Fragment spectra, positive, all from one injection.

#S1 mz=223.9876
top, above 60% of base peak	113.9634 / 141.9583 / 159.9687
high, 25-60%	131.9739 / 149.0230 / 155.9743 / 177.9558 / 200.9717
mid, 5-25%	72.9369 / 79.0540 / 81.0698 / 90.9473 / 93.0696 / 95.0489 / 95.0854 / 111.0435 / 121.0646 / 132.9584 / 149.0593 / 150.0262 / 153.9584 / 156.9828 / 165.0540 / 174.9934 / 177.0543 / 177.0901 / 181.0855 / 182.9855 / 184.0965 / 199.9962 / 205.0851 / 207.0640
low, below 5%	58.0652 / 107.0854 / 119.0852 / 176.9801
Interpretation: Reads as inorganic or metal-containing ion. tR 85 s.

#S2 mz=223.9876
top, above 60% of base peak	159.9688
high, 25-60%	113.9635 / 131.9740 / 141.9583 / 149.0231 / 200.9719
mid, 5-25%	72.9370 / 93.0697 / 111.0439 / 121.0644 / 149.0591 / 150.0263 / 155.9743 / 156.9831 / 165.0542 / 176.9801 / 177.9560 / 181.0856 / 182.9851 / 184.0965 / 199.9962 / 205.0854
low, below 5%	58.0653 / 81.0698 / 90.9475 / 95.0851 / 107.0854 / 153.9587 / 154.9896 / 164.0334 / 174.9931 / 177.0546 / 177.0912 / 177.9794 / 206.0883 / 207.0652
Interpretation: Reads as inorganic or metal-containing ion. tR 133 s.

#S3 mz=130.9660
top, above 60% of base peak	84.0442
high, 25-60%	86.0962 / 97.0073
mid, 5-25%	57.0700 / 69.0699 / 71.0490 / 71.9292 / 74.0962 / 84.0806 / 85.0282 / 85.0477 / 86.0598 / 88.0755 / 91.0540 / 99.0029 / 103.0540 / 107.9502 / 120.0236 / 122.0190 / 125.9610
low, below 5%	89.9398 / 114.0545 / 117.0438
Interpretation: Formula: undetermined. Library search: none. tR 149 s.

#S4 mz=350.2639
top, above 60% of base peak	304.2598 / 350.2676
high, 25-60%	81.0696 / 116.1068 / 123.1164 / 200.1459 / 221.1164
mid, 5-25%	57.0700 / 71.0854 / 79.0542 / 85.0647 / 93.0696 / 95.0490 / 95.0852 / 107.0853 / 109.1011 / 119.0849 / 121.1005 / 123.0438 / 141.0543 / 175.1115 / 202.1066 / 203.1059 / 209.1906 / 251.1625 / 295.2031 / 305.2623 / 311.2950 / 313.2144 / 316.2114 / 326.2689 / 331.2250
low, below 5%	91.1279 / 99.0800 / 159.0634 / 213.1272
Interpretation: Low-mass fragments fit 141.0543 C7H9O3+, 123.1164 C9H15+, 123.0438 C7H7O2+, 121.1005 C9H13+, 119.0849 C9H11+, 116.1068 C6H14NO+, 109.1011 C8H13+, 107.0853 C8H11+, 95.0852 C7H11+, 95.0490 C6H7O+, 93.0696 C7H9+, 85.0647 C5H9O+, 81.0696 C6H9+, 79.0542 C6H7+, 71.0854 C5H11+, 57.0700 C4H9+. Formula: undetermined. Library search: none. tR 444 s.

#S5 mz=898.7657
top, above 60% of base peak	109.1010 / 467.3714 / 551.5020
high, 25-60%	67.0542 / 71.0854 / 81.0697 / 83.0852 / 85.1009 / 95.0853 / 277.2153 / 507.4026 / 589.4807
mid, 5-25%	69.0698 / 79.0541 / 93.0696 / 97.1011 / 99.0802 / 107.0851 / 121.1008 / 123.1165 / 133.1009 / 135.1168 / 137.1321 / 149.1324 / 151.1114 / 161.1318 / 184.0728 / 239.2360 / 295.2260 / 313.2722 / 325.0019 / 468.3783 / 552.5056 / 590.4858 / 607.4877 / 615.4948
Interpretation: Low-mass fragments fit 161.1318 C12H17+, 151.1114 C10H15O+, 149.1324 C11H17+, 137.1321 C10H17+, 135.1168 C10H15+, 133.1009 C10H13+, 123.1165 C9H15+, 121.1008 C9H13+, 109.1010 C8H13+, 107.0851 C8H11+, 99.0802 C6H11O+, 97.1011 C7H13+, 95.0853 C7H11+, 93.0696 C7H9+, 85.1009 C6H13+, 83.0852 C6H11+, 81.0697 C6H9+, 79.0541 C6H7+, 71.0854 C5H11+, 69.0698 C5H9+, 67.0542 C5H7+. Formula: undetermined. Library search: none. tR 573 s.

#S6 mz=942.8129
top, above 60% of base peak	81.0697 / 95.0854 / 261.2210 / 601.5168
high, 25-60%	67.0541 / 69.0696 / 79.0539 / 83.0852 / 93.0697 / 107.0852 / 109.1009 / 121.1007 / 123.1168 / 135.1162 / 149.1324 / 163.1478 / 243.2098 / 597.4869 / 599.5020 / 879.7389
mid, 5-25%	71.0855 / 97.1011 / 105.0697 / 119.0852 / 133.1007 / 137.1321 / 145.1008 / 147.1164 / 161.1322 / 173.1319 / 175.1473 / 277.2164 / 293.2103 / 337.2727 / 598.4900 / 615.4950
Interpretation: Ion formula probably C59H108NO7+. tR 592 s.
Peak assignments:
- 67.0541 C5H7+
- 69.0696 C5H9+
- 71.0855 C5H11+
- 79.0539 C6H7+
- 81.0697 C6H9+
- 83.0852 C6H11+
- 93.0697 C7H9+
- 95.0854 C7H11+
- 97.1011 C7H13+
- 105.0697 C8H9+
- 107.0852 C8H11+
- 109.1009 C8H13+
- 119.0852 C9H11+
- 121.1007 C9H13+
- 123.1168 C9H15+
- 133.1007 C10H13+
- 135.1162 C10H15+
- 137.1321 C10H17+
- 145.1008 C11H13+
- 147.1164 C11H15+
- 149.1324 C11H17+
- 161.1322 C12H17+
- 163.1478 C12H19+
- 173.1319 C13H17+
- 175.1473 C13H19+
- 243.2098 C18H27+
- 261.2210 C18H29O+
- 277.2164 C18H29O2+
- 293.2103 C18H29O3+
- 337.2727 C21H37O3+
- 597.4869 C39H65O4+
- 599.5020 C39H67O4+
- 601.5168 C39H69O4+
- 615.4950 C39H67O5+
- 879.7389 C57H99O6+

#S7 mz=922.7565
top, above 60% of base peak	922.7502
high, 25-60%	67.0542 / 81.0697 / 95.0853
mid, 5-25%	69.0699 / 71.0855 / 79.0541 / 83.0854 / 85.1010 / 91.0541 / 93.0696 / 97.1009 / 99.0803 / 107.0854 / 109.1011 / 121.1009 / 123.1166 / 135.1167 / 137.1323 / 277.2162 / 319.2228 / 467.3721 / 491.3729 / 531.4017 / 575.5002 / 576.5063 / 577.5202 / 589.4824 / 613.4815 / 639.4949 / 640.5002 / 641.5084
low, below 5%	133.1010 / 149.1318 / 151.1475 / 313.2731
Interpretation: Ion formula probably C57H102NaO7+. tR 663 s.

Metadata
MS platform: Q Exactive
Sample: material: altertoxin II; method: C18 reverse phase, positive ESI, Q Exactive; run type: standard; extract: ethyl acetate
Study: Chemical and Genetic Fungal Diversity
Tags: LCMS, ALTERNARIA
